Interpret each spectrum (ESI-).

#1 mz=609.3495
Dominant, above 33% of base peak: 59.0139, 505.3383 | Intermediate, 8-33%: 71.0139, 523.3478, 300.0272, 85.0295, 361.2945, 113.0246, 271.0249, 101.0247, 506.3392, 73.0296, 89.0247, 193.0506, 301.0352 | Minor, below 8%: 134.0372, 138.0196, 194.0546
Ion C29H53O13-, likely [M-H]- of C29H54O13; structure open. Collision energy 27.5.
Peak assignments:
  59.0139 = C2H3O2-
  71.0139 = C3H3O2-
  73.0296 = C3H5O2-
  85.0295 = C4H5O2-
  89.0247 = C3H5O3-
  101.0247 = C4H5O3-
  113.0246 = C5H5O3-
  193.0506 = C10H9O4-
  505.3383 = C26H49O9-

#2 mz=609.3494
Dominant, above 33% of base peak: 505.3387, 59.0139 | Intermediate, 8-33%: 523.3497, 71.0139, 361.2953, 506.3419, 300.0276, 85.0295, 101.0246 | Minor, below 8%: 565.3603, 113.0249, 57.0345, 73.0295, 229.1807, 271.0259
Ion C29H53O13-, likely [M-H]- of C29H54O13; structure open. Collision energy 27.5.
Peak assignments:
  57.0345 = C3H5O-
  59.0139 = C2H3O2-
  71.0139 = C3H3O2-
  73.0295 = C3H5O2-
  85.0295 = C4H5O2-
  101.0246 = C4H5O3-
  113.0249 = C5H5O3-
  229.1807 = C13H25O3-
  505.3387 = C26H49O9-
  523.3497 = C26H51O10- (C3H2O3 lost)
  565.3603 = C28H53O11- (CO2 lost)

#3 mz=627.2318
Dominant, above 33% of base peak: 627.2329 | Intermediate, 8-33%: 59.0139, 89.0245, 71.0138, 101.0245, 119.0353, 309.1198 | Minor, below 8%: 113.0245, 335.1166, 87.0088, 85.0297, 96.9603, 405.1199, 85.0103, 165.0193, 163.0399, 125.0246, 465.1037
Ion C29H39O15-, likely [M+HCOO]- of C28H38O13; structure open. Collision energy 27.5.
Chance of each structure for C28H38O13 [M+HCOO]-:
  COc1cc(C(OC2OC(CO)C(O)C(O)C2O)C(C)Oc2c(OC)cc(C=CCO)cc2OC)cc(OC)c1O (in silico), p=0.10
  something else, p=0.90
Peak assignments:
  59.0139 = C2H3O2-
  71.0138 = C3H3O2-
  85.0297 = C4H5O2-
  87.0088 = C3H3O3-
  89.0245 = C3H5O3-
  101.0245 = C4H5O3-
  113.0245 = C5H5O3-
  119.0353 = C4H7O4-
  125.0246 = C6H5O3-
  163.0399 = C9H7O3-
  165.0193 = C8H5O4-
  309.1198 = C12H21O9-
  405.1199 = C20H21O9-
  465.1037 = C21H21O12-
  627.2329 = precursor

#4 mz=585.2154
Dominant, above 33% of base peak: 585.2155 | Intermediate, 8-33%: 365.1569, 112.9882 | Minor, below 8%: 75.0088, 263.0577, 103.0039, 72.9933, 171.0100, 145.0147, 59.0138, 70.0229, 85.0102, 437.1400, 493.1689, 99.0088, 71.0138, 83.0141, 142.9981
Small ions: 145.0147 C5H5O5-, 103.0039 C3H3O4-, 99.0088 C4H3O3-, 83.0141 C4H3O2-, 75.0088 C2H3O3-, 72.9933 C2HO3-, 71.0138 C3H3O2-, 59.0138 C2H3O2-. Collision energy 27.5.

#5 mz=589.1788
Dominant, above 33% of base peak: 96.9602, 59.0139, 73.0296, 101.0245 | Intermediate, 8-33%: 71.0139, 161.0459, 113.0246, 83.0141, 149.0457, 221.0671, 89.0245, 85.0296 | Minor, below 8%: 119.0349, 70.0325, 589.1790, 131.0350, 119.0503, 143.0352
Small ions: 161.0459 C6H9O5-, 149.0457 C5H9O5-, 131.0350 C5H7O4-, 119.0349 C4H7O4-, 113.0246 C5H5O3-, 101.0245 C4H5O3-, 89.0245 C3H5O3-, 85.0296 C4H5O2-, 83.0141 C4H3O2-, 73.0296 C3H5O2-, 71.0139 C3H3O2-, 59.0139 C2H3O2-. Commonly read as 161.0459 (hexose fragment), 113.0246 (hexuronic acid or hexose fragment), though other structures fit. Collision energy 27.5.

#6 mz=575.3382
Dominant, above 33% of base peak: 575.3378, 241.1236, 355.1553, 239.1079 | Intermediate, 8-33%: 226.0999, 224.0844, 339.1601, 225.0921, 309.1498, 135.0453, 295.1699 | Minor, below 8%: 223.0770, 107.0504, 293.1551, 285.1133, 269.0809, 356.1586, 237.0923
Ion formula probably C36H47O6-. Collision energy 27.5.
Peak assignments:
  107.0504 = C7H7O-
  135.0453 = C8H7O2-
  223.0770 = C15H11O2-
  224.0844 = C15H12O2-•
  225.0921 = C15H13O2-
  226.0999 = C15H14O2-•
  237.0923 = C16H13O2-
  239.1079 = C16H15O2-
  241.1236 = C16H17O2-
  285.1133 = C17H17O4-
  293.1551 = C20H21O2-
  295.1699 = C20H23O2-
  309.1498 = C20H21O3-
  339.1601 = C21H23O4-
  355.1553 = C21H23O5-
  575.3378 = precursor

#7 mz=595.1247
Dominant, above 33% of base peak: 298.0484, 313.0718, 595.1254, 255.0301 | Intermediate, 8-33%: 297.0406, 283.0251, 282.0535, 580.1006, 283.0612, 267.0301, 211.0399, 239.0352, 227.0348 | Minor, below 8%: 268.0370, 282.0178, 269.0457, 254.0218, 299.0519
Ion formula probably C33H23O11-. Collision energy 27.5.
Peak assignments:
  211.0399 = C13H7O3-
  227.0348 = C13H7O4-
  269.0457 = C15H9O5-
  282.0535 = C16H10O5-•
  283.0612 = C16H11O5-
  297.0406 = C16H9O6-
  298.0484 = C16H10O6-•
  313.0718 = C17H13O6-
  580.1006 = C32H20O11-•
  595.1254 = precursor

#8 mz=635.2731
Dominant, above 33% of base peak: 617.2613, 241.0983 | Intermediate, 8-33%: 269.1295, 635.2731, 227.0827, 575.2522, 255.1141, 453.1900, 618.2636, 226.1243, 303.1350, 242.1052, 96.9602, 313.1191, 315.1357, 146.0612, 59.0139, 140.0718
Ion formula probably C33H39N4O9-. Collision energy 27.5.
Peak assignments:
  59.0139 = C2H3O2-
  140.0718 = C7H10NO2-
  146.0612 = C9H8NO-
  226.1243 = C15H16NO-
  227.0827 = C13H11N2O2-
  241.0983 = C14H13N2O2-
  255.1141 = C15H15N2O2-
  269.1295 = C16H17N2O2-
  303.1350 = C16H19N2O4-
  313.1191 = C17H17N2O4-
  315.1357 = C17H19N2O4-
  453.1900 = C24H27N3O6-•
  575.2522 = C31H35N4O7- (C2H4O2 lost)
  617.2613 = C33H37N4O8- (H2O lost)
  635.2731 = precursor

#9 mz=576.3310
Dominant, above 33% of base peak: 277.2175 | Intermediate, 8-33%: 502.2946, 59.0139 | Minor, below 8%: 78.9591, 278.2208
Ion C28H51NO9P-, likely [M+CH3COO]- of C26H48NO7P; structure open. Class: Glycerophospholipids. Collision energy 27.5.
Peak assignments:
  59.0139 = C2H3O2-
  78.9591 = O3P-
  277.2175 = C18H29O2-
  502.2946 = C25H45NO7P- (C3H6O2 lost)

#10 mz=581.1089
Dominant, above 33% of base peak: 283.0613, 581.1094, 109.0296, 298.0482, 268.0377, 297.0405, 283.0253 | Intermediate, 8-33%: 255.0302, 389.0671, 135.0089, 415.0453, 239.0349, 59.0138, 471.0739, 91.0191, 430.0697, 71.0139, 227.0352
Ion formula probably C32H21O11-. Collision energy 27.5.
Peak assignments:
  59.0138 = C2H3O2-
  71.0139 = C3H3O2-
  109.0296 = C6H5O2-
  227.0352 = C13H7O4-
  268.0377 = C15H8O5-•
  283.0613 = C16H11O5-
  297.0405 = C16H9O6-
  298.0482 = C16H10O6-•
  389.0671 = C22H13O7-
  471.0739 = C26H15O9-
  581.1094 = precursor

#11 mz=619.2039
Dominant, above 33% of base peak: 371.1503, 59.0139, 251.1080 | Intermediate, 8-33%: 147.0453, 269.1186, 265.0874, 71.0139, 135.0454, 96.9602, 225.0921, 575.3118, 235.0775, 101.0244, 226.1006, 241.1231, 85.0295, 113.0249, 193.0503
Ion formula probably C30H35O14-. Collision energy 27.5.
Peak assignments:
  59.0139 = C2H3O2-
  71.0139 = C3H3O2-
  85.0295 = C4H5O2-
  101.0244 = C4H5O3-
  113.0249 = C5H5O3-
  135.0454 = C8H7O2-
  147.0453 = C9H7O2-
  193.0503 = C10H9O4-
  225.0921 = C15H13O2-
  226.1006 = C15H14O2-•
  235.0775 = C16H11O2-
  241.1231 = C16H17O2-
  251.1080 = C17H15O2-
  265.0874 = C17H13O3-
  269.1186 = C17H17O3-
  371.1503 = C21H23O6-

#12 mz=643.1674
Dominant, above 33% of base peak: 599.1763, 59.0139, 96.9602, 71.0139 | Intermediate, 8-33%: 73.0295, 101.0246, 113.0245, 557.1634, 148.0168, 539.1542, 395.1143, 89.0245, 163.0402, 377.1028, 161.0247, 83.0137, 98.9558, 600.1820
Ion formula probably C31H31O15-. Collision energy 27.5.
Peak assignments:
  59.0139 = C2H3O2-
  71.0139 = C3H3O2-
  73.0295 = C3H5O2-
  83.0137 = C4H3O2-
  89.0245 = C3H5O3-
  101.0246 = C4H5O3-
  113.0245 = C5H5O3-
  161.0247 = C9H5O3-
  163.0402 = C9H7O3-
  377.1028 = C22H17O6-
  395.1143 = C22H19O7-
  599.1763 = C30H31O13- (CO2 lost)

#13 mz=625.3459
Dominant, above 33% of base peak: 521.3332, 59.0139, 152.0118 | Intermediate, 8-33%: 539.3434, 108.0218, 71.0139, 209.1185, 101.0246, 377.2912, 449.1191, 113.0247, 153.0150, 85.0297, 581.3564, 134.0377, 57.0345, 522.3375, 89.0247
Mass differences fit CO2 to 581.3564. Small ions: 113.0247 C5H5O3-, 101.0246 C4H5O3-, 89.0247 C3H5O3-, 85.0297 C4H5O2-, 71.0139 C3H3O2-, 59.0139 C2H3O2-, 57.0345 C3H5O-. Commonly read as 113.0247 (hexuronic acid or hexose fragment), though other structures fit. Candidate ion formulas, none certain: C30H49N4O10- (85% of fragment height). Collision energy 27.5.

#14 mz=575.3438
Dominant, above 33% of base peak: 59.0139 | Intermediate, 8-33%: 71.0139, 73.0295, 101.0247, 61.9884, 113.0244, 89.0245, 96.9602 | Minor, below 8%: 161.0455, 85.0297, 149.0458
Small ions: 161.0455 C6H9O5-, 113.0244 C5H5O3-, 101.0247 C4H5O3-, 89.0245 C3H5O3-, 73.0295 C3H5O2-, 71.0139 C3H3O2-, 59.0139 C2H3O2-. Collision energy 27.5.

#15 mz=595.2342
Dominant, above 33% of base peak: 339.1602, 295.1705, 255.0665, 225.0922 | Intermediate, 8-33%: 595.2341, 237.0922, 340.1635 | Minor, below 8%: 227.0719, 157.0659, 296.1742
Ion formula probably C36H35O8-. Collision energy 27.5.
Peak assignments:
  157.0659 = C11H9O-
  225.0922 = C15H13O2-
  227.0719 = C14H11O3-
  237.0922 = C16H13O2-
  255.0665 = C15H11O4-
  295.1705 = C20H23O2-
  339.1602 = C21H23O4-
  595.2341 = precursor

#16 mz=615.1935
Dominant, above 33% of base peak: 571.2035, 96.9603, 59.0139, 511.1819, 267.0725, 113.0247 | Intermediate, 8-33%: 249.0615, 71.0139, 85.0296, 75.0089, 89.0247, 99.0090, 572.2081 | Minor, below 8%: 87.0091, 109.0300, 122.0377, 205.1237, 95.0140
Mass differences fit CO2 to 571.2035. Small ions: 113.0247 C5H5O3-, 109.0300 C6H5O2-, 99.0090 C4H3O3-, 95.0140 C5H3O2-, 89.0247 C3H5O3-, 87.0091 C3H3O3-, 85.0296 C4H5O2-, 75.0089 C2H3O3-, 71.0139 C3H3O2-, 59.0139 C2H3O2-. Commonly read as 113.0247 (hexuronic acid or hexose fragment), though other structures fit. Collision energy 27.5.

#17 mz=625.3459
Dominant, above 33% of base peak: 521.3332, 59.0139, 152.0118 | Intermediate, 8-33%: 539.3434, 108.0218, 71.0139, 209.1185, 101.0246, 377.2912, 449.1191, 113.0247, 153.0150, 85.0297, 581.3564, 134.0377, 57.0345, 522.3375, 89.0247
Mass differences fit CO2 to 581.3564. Small ions: 113.0247 C5H5O3-, 101.0246 C4H5O3-, 89.0247 C3H5O3-, 85.0297 C4H5O2-, 71.0139 C3H3O2-, 59.0139 C2H3O2-, 57.0345 C3H5O-. Commonly read as 113.0247 (hexuronic acid or hexose fragment), though other structures fit. Candidate ion formulas, none certain: C30H49N4O10- (85% of fragment height). Collision energy 27.5.

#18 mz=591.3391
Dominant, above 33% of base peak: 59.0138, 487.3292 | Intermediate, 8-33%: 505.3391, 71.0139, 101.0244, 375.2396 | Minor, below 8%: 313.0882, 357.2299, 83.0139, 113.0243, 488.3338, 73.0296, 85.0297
Ion C29H51O12-, likely [M-H]- of C29H52O12; structure open. Collision energy 27.5.
Peak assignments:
  59.0138 = C2H3O2-
  71.0139 = C3H3O2-
  73.0296 = C3H5O2-
  83.0139 = C4H3O2-
  85.0297 = C4H5O2-
  101.0244 = C4H5O3-
  113.0243 = C5H5O3-
  375.2396 = C19H35O7-
  487.3292 = C26H47O8-
  505.3391 = C26H49O9- (C3H2O3 lost)

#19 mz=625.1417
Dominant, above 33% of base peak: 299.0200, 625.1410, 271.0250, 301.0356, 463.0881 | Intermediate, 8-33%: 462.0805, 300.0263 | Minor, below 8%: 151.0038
Tentatively q-Gal-glu, O=c1c(OC2OC(CO)C(O)C(O)C2O)c(-c2ccc(O)c(O)c2)oc2cc(OC3OC(CO)C(O)C(O)C3O)cc(O)c12 or a related isomer (C27H30O17, [M-H]-). Class: Flavonoids. Collision energy 27.5.
Chance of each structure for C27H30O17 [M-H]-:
  q-Gal-glu, O=c1c(OC2OC(CO)C(O)C(O)C2O)c(-c2ccc(O)c(O)c2)oc2cc(OC3OC(CO)C(O)C(O)C3O)cc(O)c12, p=0.65
  COC1OC(Oc2cc(O)c3c(=O)c(OC4OC(CO)C(O)C(O)C4O)c(-c4ccc(O)c(O)c4)oc3c2)C(O)C(O)C1O, p=0.04
  something else, p=0.31
Peak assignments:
  301.0356 = C15H9O7-
  462.0805 = C21H18O12-•
  463.0881 = C21H19O12-
  625.1410 = precursor

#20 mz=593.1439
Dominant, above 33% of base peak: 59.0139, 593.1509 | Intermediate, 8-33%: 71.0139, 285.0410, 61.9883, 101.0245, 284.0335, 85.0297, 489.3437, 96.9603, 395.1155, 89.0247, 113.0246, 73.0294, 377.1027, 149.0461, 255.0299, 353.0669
Small ions: 149.0461 C5H9O5-, 113.0246 C5H5O3-, 101.0245 C4H5O3-, 89.0247 C3H5O3-, 85.0297 C4H5O2-, 73.0294 C3H5O2-, 71.0139 C3H3O2-, 59.0139 C2H3O2-. Collision energy 27.5.

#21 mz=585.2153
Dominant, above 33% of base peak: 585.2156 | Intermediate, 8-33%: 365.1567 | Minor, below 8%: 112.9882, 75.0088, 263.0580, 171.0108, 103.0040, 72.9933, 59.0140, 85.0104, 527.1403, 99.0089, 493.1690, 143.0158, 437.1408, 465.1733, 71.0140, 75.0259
Small ions: 103.0040 C3H3O4-, 99.0089 C4H3O3-, 75.0088 C2H3O3-, 72.9933 C2HO3-, 71.0140 C3H3O2-, 59.0140 C2H3O2-. Collision energy 27.5.

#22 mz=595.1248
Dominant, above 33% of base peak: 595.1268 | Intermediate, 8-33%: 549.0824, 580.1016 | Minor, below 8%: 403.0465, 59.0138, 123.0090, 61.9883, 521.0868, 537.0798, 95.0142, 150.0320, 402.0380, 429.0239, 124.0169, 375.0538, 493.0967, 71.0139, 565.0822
Mass differences fit C2H6O to 549.0824. Small ions: 95.0142 C5H3O2-, 71.0139 C3H3O2-, 59.0138 C2H3O2-. Collision energy 27.5.

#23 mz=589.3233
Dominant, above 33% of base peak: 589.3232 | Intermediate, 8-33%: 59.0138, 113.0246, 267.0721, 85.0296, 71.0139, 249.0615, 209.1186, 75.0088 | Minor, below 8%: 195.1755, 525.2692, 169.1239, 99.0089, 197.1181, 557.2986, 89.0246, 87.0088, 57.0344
Ion formula probably C29H49O12-. Collision energy 27.5.
Peak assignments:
  57.0344 = C3H5O-
  59.0138 = C2H3O2-
  71.0139 = C3H3O2-
  75.0088 = C2H3O3-
  85.0296 = C4H5O2-
  87.0088 = C3H3O3-
  89.0246 = C3H5O3-
  99.0089 = C4H3O3-
  113.0246 = C5H5O3-
  169.1239 = C10H17O2-
  195.1755 = C13H23O-
  197.1181 = C11H17O3-
  209.1186 = C12H17O3-
  249.0615 = C9H13O8-
  267.0721 = C9H15O9-
  557.2986 = C28H45O11- (CH4O lost)
  589.3232 = precursor

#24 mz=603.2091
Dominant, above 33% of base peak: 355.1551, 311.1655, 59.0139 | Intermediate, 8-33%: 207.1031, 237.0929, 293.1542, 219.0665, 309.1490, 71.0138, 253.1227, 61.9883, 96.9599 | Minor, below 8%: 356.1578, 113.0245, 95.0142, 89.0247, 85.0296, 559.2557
Ion formula probably C30H35O13-. Collision energy 27.5.
Peak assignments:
  59.0139 = C2H3O2-
  71.0138 = C3H3O2-
  85.0296 = C4H5O2-
  89.0247 = C3H5O3-
  95.0142 = C5H3O2-
  113.0245 = C5H5O3-
  207.1031 = C12H15O3-
  219.0665 = C12H11O4-
  237.0929 = C16H13O2-
  293.1542 = C20H21O2-
  311.1655 = C20H23O3-
  355.1551 = C21H23O5-

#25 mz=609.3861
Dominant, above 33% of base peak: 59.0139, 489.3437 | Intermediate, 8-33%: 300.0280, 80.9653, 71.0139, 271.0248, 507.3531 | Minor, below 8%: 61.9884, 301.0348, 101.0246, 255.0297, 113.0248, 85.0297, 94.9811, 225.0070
Ion formula probably C30H57O12-. Collision energy 27.5.
Peak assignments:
  59.0139 = C2H3O2-
  71.0139 = C3H3O2-
  85.0297 = C4H5O2-
  101.0246 = C4H5O3-
  113.0248 = C5H5O3-
  489.3437 = C26H49O8-
  507.3531 = C26H51O9-

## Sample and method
Species named by the depositors: Amorpha fruticosa
Mass spectrometer: Q Exactive
Project: Reference metabolome of Amorpha fruticosa, several tissues, redundant spectra removed
